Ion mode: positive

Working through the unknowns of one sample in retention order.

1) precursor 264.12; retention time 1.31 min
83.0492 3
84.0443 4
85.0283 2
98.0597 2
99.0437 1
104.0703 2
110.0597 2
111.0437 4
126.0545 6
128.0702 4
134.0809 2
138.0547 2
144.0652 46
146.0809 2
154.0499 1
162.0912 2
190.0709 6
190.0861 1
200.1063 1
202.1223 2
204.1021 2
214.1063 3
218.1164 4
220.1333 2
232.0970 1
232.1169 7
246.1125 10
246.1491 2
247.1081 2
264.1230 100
Fragments with one fitting formula: 144.0652 C6H10NO3+, 128.0702 C6H10NO2+, 126.0545 C6H8NO2+, 111.0437 C6H7O2+, 84.0443 C4H6NO+, 83.0492 C5H7O+. Formula: undetermined. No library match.

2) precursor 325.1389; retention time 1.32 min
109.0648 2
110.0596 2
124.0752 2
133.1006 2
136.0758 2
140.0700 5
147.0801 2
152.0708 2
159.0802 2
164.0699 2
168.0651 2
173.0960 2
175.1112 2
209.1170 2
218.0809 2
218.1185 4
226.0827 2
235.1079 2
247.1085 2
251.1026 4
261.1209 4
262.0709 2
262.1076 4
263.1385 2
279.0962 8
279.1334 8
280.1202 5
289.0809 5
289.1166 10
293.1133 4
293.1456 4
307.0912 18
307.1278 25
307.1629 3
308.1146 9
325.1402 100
Fragments with one fitting formula: 168.0651 C8H10NO3+, 152.0708 C8H10NO2+, 136.0758 C8H10NO+, 124.0752 C7H10NO+, 110.0596 C6H8NO+, 109.0648 C7H9O+. Formula: undetermined. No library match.

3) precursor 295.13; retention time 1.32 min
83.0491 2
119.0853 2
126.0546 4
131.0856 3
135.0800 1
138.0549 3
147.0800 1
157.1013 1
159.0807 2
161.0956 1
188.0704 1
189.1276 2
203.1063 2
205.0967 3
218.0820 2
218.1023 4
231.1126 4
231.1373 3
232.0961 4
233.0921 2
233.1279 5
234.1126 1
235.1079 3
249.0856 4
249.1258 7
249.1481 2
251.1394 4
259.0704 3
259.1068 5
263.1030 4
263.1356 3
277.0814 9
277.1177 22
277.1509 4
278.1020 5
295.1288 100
Fragments with one fitting formula: 157.1013 C12H13+, 138.0549 C7H8NO2+, 135.0800 C9H11O+, 131.0856 C10H11+, 126.0546 C6H8NO2+, 119.0853 C9H11+, 83.0491 C5H7O+. Formula: undetermined. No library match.

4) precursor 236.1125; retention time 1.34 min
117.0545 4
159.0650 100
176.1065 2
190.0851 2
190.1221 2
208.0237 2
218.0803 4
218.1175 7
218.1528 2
Fragments with one fitting formula: 159.0650 C7H11O4+. Formula: undetermined. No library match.

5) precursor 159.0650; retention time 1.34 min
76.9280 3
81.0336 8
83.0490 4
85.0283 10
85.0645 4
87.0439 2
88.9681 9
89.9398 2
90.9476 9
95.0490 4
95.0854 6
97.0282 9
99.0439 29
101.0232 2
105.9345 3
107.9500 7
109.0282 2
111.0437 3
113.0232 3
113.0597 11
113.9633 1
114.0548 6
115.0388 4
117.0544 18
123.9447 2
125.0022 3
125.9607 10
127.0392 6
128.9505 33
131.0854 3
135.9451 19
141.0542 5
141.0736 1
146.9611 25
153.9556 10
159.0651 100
Fragments with one fitting formula: 141.0542 C7H9O3+, 127.0392 C6H7O3+, 117.0544 C5H9O3+, 115.0388 C5H7O3+, 114.0548 C5H8NO2+, 113.0597 C6H9O2+, 113.0232 C5H5O3+, 111.0437 C6H7O2+, 101.0232 C4H5O3+, 99.0439 C5H7O2+, 97.0282 C5H5O2+, 95.0490 C6H7O+, 87.0439 C4H7O2+, 85.0645 C5H9O+, 85.0283 C4H5O2+, 83.0490 C5H7O+, 81.0336 C5H5O+. Formula: undetermined. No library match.

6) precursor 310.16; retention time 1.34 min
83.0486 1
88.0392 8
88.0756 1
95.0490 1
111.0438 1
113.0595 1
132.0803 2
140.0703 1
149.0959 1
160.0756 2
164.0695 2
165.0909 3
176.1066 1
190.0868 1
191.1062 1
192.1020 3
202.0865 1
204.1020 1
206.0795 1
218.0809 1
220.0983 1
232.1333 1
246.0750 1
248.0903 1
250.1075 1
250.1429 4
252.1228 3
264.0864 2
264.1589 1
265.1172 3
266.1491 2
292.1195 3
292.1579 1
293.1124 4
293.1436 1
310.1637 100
Likely calcium adduct ion: CaC11H30N2O3S+.

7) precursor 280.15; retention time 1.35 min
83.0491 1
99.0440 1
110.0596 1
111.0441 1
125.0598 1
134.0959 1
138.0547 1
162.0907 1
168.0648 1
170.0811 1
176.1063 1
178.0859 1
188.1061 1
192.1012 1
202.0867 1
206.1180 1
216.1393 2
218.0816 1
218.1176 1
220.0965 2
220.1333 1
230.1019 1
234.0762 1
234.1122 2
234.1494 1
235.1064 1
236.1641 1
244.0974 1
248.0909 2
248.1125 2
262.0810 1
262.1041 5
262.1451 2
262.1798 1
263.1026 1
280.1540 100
Fragments with one fitting formula: 170.0811 C8H12NO3+, 125.0598 C7H9O2+, 111.0441 C6H7O2+, 110.0596 C6H8NO+, 99.0440 C5H7O2+, 83.0491 C5H7O+. Formula: undetermined. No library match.

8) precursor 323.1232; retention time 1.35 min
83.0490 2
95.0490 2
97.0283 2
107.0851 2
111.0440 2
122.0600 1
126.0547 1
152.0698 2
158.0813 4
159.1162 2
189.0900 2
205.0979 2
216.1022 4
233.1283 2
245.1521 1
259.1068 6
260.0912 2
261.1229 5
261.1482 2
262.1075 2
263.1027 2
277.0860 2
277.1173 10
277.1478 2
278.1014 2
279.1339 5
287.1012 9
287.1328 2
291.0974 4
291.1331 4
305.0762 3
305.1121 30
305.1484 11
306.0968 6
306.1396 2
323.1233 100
Fragments with one fitting formula: 159.1162 C12H15+, 158.0813 C7H12NO3+, 111.0440 C6H7O2+, 107.0851 C8H11+, 97.0283 C5H5O2+, 95.0490 C6H7O+, 83.0490 C5H7O+. Formula: undetermined. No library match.

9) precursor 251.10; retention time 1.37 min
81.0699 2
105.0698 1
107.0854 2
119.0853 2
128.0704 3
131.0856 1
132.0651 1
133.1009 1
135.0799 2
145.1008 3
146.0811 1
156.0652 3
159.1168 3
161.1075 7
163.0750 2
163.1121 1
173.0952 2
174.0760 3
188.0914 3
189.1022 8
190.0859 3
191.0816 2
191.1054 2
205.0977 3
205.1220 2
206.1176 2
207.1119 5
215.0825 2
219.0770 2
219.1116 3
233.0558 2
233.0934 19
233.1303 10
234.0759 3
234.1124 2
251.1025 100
Fragments with one fitting formula: 174.0760 C7H12NO4+, 156.0652 C7H10NO3+, 146.0811 C6H12NO3+, 132.0651 C5H10NO3+, 128.0704 C6H10NO2+, 81.0699 C6H9+. Formula: undetermined. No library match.

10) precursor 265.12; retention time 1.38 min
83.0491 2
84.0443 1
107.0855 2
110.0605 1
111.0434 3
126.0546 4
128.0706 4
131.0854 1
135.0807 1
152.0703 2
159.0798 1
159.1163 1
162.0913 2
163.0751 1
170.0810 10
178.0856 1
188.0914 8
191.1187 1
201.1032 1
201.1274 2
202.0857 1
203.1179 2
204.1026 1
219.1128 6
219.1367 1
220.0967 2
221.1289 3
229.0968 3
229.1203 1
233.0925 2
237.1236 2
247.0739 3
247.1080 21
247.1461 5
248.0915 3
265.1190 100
Fragments with one fitting formula: 170.0810 C8H12NO3+, 152.0703 C8H10NO2+, 135.0807 C9H11O+, 128.0706 C6H10NO2+, 110.0605 C6H8NO+, 107.0855 C8H11+, 83.0491 C5H7O+. Formula: undetermined. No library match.

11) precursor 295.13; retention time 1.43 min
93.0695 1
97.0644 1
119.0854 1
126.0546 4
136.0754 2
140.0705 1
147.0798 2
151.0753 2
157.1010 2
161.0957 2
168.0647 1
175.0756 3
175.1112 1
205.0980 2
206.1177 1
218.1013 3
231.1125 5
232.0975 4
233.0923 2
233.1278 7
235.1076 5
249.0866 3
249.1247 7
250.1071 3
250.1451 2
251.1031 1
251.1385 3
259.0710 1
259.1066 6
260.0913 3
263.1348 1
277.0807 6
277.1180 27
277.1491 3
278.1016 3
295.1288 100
Fragments with one fitting formula: 157.1010 C12H13+, 151.0753 C9H11O2+, 140.0705 C7H10NO2+, 136.0754 C8H10NO+, 126.0546 C6H8NO2+, 119.0854 C9H11+, 93.0695 C7H9+. Formula: undetermined. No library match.

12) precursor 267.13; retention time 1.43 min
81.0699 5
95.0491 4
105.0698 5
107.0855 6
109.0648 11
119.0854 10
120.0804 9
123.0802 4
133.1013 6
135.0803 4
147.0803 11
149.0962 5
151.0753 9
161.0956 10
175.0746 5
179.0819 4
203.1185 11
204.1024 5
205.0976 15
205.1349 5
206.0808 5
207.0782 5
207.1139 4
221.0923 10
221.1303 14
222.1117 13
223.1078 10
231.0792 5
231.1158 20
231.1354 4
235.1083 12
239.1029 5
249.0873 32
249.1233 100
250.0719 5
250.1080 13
Fragments with one fitting formula: 109.0648 C7H9O+, 107.0855 C8H11+, 81.0699 C6H9+. Formula: undetermined. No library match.

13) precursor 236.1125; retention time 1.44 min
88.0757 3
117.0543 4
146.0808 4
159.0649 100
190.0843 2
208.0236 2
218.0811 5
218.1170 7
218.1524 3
Fragments with one fitting formula: 159.0649 C7H11O4+. Formula: undetermined. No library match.

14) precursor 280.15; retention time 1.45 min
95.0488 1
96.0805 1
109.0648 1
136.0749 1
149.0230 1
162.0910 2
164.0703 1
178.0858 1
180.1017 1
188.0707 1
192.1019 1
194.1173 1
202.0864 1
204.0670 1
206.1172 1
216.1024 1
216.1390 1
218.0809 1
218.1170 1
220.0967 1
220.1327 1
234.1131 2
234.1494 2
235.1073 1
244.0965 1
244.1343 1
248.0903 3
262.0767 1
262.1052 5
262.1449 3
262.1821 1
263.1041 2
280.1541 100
Fragments with one fitting formula: 109.0648 C7H9O+, 96.0805 C6H10N+, 95.0488 C6H7O+. Formula: undetermined. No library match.

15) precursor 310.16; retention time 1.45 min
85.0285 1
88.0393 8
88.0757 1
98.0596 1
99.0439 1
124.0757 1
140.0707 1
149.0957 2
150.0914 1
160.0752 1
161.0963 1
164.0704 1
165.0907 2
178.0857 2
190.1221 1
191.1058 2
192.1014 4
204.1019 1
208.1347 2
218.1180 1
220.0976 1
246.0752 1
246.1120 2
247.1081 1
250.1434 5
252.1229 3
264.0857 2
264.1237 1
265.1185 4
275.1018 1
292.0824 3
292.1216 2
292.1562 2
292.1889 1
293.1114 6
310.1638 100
Likely calcium adduct ion: CaC11H30N2O3S+.

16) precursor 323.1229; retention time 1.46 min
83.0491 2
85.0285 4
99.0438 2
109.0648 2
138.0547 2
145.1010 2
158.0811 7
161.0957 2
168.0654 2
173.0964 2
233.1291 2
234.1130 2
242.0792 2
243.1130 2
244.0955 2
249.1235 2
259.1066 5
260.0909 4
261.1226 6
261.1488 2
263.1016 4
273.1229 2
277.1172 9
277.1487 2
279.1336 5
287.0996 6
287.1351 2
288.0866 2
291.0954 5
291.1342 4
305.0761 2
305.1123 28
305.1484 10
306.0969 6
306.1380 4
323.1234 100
Fragments with one fitting formula: 168.0654 C8H10NO3+, 158.0811 C7H12NO3+, 138.0547 C7H8NO2+, 109.0648 C7H9O+, 99.0438 C5H7O2+, 85.0285 C4H5O2+, 83.0491 C5H7O+. Formula: undetermined. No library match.
